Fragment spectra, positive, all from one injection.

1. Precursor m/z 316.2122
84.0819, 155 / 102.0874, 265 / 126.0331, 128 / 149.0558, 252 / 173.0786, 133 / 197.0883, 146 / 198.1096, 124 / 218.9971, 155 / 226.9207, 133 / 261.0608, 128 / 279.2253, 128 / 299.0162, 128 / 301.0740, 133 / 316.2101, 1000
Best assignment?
The ion is C16H30NO5+. A better scan would help confirm this. Some main peaks are unassigned, so the spectrum may be mixed. tR 2.0 min.

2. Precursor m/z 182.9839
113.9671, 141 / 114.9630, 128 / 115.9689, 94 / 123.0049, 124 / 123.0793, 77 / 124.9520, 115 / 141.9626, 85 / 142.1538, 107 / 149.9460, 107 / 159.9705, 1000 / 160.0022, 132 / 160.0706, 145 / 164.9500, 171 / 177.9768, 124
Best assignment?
Likely inorganic or metal-containing ion. A better scan would help confirm this. Confidence 0.75. tR 2.0 min.

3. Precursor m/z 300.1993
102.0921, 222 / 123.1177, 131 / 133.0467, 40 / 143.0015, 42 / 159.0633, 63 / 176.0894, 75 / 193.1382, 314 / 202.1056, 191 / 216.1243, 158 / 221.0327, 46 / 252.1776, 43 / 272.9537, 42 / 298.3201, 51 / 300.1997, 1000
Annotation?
No confident match or formula. tR 2.0 min.

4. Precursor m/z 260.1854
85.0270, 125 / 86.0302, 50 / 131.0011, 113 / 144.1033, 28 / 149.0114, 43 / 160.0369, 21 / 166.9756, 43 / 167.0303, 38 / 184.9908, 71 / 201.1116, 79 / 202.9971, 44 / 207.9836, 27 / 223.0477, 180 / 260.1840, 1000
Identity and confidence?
Best ion formula, uncertain: C13H26NO4+. tR 2.2 min.

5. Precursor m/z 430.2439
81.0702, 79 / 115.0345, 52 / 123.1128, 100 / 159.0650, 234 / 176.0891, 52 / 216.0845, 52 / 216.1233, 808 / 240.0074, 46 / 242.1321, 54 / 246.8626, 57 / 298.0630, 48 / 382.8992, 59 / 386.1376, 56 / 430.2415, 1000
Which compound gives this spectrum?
Best ion formula, uncertain: C21H36NO8+. Confidence 0.59. tR 2.3 min.
Assigned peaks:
  430.2415: precursor
  216.1233: C10H18NO4+
  216.0845: C9H14NO5+
  159.0650: C7H11O4+
  81.0702: C6H9+

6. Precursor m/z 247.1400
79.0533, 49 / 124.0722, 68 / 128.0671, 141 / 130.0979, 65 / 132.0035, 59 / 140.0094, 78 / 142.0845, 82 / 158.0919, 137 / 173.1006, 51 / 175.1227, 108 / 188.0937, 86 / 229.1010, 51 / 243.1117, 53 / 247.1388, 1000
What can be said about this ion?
The ion is C9H19N4O4+. A better scan would help confirm this. tR 2.5 min.

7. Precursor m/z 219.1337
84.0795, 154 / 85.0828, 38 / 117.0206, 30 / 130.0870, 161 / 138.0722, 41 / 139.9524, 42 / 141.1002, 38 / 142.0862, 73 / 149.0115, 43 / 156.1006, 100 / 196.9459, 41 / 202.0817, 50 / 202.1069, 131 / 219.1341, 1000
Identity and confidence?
Ion C9H19N2O4+, likely [M+H]+ of C9H18N2O4; structure open. Likely class: Carboxylic acids and derivatives. Confidence 0.88. tR 2.5 min.
Chance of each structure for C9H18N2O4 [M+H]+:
  N(6)-(2-carboxyethyl)lysine, NC(CCCCNCCC(=O)O)C(=O)O, p=0.14
  2-[(2S)-2,6-diaminohexanoyl]oxypropanoic acid, CC(OC(=O)C(N)CCCCN)C(=O)O, p=0.03
  other, p=0.83
Assigned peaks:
  219.1341: precursor
  202.1069: C9H16NO4+ (NH3 lost)
  156.1006: C8H14NO2+ (CH5NO2 lost)
  142.0862: C7H12NO2+ (C2H7NO2 lost)
  130.0870: C6H12NO2+ (C3H7NO2 lost)
  84.0795: C5H10N+

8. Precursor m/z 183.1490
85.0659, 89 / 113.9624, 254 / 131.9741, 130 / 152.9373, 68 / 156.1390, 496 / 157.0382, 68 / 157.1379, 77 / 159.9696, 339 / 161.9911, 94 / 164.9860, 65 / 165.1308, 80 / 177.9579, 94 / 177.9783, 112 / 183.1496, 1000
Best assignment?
Ion C10H19N2O+, likely [M+H]+ of C10H18N2O; structure open. tR 2.6 min.

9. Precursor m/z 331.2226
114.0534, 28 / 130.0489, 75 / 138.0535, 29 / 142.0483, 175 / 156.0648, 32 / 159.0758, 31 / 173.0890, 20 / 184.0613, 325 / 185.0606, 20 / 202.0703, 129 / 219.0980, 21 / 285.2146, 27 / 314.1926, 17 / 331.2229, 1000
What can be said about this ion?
Ion C16H31N2O5+, likely [M+H]+ of C16H30N2O5; structure open. Likely class: Carboxylic acids and derivatives. Confidence 0.91. tR 2.6 min.
Chance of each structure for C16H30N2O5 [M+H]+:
  CCCCC(CC)COC(=O)CCNC(CCC(N)=O)C(=O)O (in silico), p=0.10
  CCCCCCCCOC(=O)CCNC(CCC(N)=O)C(=O)O (in silico), p=0.03
  other, p=0.87
Assigned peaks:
  331.2229: precursor
  285.2146: C15H29N2O3+ (CH2O2 lost)
  219.0980: C8H15N2O5+
  202.0703: C8H12NO5+
  159.0758: C6H11N2O3+
  156.0648: C7H10NO3+
  142.0483: C6H8NO3+
  138.0535: C7H8NO2+
  130.0489: C5H8NO3+

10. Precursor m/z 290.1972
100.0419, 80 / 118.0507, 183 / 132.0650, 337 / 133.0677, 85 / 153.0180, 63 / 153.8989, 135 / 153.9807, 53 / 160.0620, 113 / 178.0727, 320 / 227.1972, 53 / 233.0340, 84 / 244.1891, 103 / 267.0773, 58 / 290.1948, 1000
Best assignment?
Best ion formula, uncertain: C14H28NO5+. tR 2.6 min.

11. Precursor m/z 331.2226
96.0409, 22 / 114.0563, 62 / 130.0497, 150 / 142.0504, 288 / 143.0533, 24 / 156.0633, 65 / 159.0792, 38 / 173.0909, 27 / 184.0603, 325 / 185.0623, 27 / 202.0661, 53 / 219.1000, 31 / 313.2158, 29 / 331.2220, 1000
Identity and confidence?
The ion is C16H31N2O5+. A better scan would help confirm this. tR 2.6 min.

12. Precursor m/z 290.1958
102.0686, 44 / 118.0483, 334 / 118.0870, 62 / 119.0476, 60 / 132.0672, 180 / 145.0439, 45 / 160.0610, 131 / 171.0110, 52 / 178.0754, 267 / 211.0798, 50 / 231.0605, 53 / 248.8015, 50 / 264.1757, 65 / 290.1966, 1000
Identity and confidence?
Ion C14H28NO5+, likely [M+H]+ of C14H27NO5; structure open. tR 2.7 min.

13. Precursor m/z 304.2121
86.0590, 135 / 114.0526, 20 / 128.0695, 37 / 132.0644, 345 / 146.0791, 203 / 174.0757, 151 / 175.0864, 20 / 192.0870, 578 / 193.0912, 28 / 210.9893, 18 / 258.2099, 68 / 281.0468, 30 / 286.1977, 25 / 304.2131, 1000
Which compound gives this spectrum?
Unassigned. tR 2.7 min.

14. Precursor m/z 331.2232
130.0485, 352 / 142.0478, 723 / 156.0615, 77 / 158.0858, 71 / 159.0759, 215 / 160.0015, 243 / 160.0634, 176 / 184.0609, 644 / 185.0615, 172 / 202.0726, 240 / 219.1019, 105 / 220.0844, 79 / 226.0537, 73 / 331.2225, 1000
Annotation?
The ion is C16H31N2O5+. A better scan would help confirm this. tR 2.7 min.

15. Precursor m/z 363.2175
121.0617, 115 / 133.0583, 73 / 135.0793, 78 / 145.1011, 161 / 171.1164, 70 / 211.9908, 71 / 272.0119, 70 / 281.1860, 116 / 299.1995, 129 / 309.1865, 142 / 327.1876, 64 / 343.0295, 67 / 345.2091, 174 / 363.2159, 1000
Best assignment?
Ion C21H31O5+, likely [M+H]+ of C21H30O5; structure open. tR 2.7 min.

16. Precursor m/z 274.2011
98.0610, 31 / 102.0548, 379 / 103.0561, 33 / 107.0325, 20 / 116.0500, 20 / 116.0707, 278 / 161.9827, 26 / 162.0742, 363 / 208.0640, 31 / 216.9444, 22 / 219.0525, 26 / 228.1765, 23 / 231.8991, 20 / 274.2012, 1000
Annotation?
Ion C14H28NO4+, likely [M+H]+ of C14H27NO4; structure open. Likely class: Carboxylic acids and derivatives. A better scan would help confirm this. Confidence 0.74. tR 2.7 min.
Assigned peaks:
  274.2012: precursor
  116.0707: C5H10NO2+
  116.0500: C8H6N+
  107.0325: C3H7O4+
  102.0548: C4H8NO2+
  98.0610: C5H8NO+

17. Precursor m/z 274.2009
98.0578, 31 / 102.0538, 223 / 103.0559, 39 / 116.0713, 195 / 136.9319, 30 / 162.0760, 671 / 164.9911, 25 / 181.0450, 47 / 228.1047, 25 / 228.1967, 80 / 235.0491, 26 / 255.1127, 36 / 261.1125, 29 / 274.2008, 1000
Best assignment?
Ion C14H28NO4+, likely [M+H]+ of C14H27NO4; structure open. Likely class: Carboxylic acids and derivatives. A better scan would help confirm this. Confidence 0.74. tR 2.7 min.
Assigned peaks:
  274.2008: precursor
  228.1967: C13H26NO2+ (CH2O2 lost)
  162.0760: C6H12NO4+
  116.0713: C5H10NO2+
  102.0538: C4H8NO2+

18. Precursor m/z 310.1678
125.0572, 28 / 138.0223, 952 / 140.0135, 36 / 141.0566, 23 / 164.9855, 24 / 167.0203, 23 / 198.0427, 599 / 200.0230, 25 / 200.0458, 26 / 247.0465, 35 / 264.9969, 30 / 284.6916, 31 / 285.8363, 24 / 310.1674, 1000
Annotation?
Ranked ion formulas (unconfirmed): C16H25ClN3O+ (score 0.25, explains 62%); C13H28NO5S+ (score 0.23, explains 59%). tR 2.7 min.

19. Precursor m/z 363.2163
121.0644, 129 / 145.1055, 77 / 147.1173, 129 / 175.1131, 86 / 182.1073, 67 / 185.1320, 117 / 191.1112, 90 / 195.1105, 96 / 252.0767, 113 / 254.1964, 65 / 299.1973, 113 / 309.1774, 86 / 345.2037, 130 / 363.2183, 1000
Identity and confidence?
Ion C21H31O5+, likely [M+H]+ of C21H30O5; structure open. tR 2.7 min.

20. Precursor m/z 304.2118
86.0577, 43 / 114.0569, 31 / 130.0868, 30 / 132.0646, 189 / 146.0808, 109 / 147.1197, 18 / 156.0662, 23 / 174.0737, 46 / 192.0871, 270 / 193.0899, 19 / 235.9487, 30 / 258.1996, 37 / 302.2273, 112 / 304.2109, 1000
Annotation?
No annotation. tR 2.7 min.

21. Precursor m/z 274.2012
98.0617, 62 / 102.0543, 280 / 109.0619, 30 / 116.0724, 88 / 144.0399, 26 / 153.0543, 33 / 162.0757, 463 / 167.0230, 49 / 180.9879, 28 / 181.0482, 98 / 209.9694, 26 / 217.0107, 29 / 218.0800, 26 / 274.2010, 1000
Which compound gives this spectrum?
Ion C14H28NO4+, likely [M+H]+ of C14H27NO4; structure open. Likely class: Carboxylic acids and derivatives. A better scan would help confirm this. Confidence 0.74. tR 2.7 min.
Assigned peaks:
  274.2010: precursor
  162.0757: C6H12NO4+
  102.0543: C4H8NO2+

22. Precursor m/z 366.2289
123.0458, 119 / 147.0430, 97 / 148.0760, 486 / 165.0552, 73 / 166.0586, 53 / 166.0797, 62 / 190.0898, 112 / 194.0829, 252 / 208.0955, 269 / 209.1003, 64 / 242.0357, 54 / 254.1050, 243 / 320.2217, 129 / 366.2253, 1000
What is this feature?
The ion is C20H32NO5+. A better scan would help confirm this. Confidence 0.90. tR 2.8 min.
Assigned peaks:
  366.2253: precursor
  320.2217: C19H30NO3+ (CH2O2 lost)
  208.0955: C11H14NO3+
  165.0552: C9H9O3+
  148.0760: C9H10NO+
  147.0430: C9H7O2+

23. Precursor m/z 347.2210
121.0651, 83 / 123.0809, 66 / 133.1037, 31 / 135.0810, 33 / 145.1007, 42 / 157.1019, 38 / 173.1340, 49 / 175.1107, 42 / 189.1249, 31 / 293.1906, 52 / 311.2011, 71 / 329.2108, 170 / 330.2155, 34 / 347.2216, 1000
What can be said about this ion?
Likely Corticosterone, CC12CCC(=O)C=C1CCC1C2C(O)CC2(C)C(C(=O)CO)CCC12 (C21H30O4, [M+H]+). Likely class: Steroids and steroid derivatives. Confidence 0.77. tR 2.8 min.
Chance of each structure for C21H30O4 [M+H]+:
  Corticosterone, CC12CCC(=O)C=C1CCC1C2C(O)CC2(C)C(C(=O)CO)CCC12, p=0.77
  CC12CCC(=O)C=C1CC(O)C1C2CCC2(C)C(C(=O)CO)CCC12, p=0.03
  CC(=O)C1CCC2(O)C3CCC4=CC(=O)CCC4(C)C3C(O)CC12C, p=0.03
  other, p=0.17
Assigned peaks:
  347.2216: precursor
  329.2108: C21H29O3+ (H2O lost)
  311.2011: C21H27O2+ (2 H2O lost)
  293.1906: C21H25O+ (3 H2O lost)
  175.1107: C12H15O+
  157.1019: C12H13+
  145.1007: C11H13+
  135.0810: C9H11O+
  123.0809: C8H11O+
  121.0651: C8H9O+

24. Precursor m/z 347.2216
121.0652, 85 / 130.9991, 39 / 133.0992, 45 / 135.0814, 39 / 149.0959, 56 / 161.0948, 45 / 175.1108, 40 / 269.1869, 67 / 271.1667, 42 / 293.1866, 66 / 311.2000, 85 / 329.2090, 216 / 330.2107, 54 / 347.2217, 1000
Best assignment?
Likely Corticosterone, CC12CCC(=O)C=C1CCC1C2C(O)CC2(C)C(C(=O)CO)CCC12 (C21H30O4, [M+H]+). Likely class: Steroids and steroid derivatives. Confidence 0.73. tR 2.8 min.
Chance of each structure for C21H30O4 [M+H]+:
  Corticosterone, CC12CCC(=O)C=C1CCC1C2C(O)CC2(C)C(C(=O)CO)CCC12, p=0.73
  21-Deoxycortisol, CC(=O)C1(O)CCC2C3CCC4=CC(=O)CCC4(C)C3C(O)CC21C, p=0.10
  11alpha,15alpha-Dihydroxypregn-4-ene-3,20-dione, CC(=O)C1CC(O)C2C3CCC4=CC(=O)CCC4(C)C3C(O)CC12C, p=0.04
  other, p=0.13
Assigned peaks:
  347.2217: precursor
  329.2090: C21H29O3+ (H2O lost)
  311.2000: C21H27O2+ (2 H2O lost)
  271.1667: C18H23O2+ (C3H8O2 lost)
  175.1108: C12H15O+
  161.0948: C11H13O+
  149.0959: C10H13O+
  135.0814: C9H11O+
  121.0652: C8H9O+

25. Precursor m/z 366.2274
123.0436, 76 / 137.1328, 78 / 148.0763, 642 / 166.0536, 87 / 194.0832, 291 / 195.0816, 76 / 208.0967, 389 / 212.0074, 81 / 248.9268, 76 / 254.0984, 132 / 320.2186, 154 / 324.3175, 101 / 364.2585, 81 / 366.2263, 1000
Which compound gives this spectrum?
The ion is C20H32NO5+. tR 2.8 min.

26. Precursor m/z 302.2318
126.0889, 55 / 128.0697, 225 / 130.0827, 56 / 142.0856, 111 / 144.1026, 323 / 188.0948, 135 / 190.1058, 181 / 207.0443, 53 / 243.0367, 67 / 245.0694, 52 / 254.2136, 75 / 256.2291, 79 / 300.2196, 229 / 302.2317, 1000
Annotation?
Best ion formula, uncertain: C16H32NO4+. A better scan would help confirm this. tR 2.9 min.

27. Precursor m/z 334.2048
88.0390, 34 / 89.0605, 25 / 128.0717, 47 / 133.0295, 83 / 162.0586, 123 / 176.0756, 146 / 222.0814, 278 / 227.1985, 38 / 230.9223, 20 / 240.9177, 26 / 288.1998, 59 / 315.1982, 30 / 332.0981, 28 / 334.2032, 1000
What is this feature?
The ion is C16H32NO4S+. A better scan would help confirm this. tR 2.9 min.

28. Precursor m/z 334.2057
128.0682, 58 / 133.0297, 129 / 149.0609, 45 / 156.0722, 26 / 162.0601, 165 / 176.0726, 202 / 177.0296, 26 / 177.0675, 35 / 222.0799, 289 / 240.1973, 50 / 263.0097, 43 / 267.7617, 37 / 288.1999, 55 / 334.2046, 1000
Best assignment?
Ion C16H32NO4S+, likely [M+H]+ of C16H31NO4S; structure open. Likely class: Carboxylic acids and derivatives. A better scan would help confirm this. Confidence 0.90. tR 2.9 min.
Assigned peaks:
  334.2046: precursor
  288.1999: C15H30NO2S+ (CH2O2 lost)
  240.1973: C14H26NO2+ (C2H6O2S lost)
  222.0799: C8H16NO4S+
  176.0726: C7H14NO2S+

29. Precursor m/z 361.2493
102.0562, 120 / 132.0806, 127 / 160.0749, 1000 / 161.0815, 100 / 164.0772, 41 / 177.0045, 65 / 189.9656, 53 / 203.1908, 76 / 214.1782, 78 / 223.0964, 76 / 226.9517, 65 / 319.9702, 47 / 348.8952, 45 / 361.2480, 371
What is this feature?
Ion C21H33N2O3+, likely [M+H]+ of C21H32N2O3; structure open. A better scan would help confirm this. Confidence 0.87. tR 2.9 min.
Assigned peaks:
  361.2480: precursor
  214.1782: C12H24NO2+
  160.0749: C10H10NO+
  132.0806: C9H10N+

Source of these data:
Species: Mus musculus
Instrument: maXis
Dataset: CalTech murine model autism study
Keywords: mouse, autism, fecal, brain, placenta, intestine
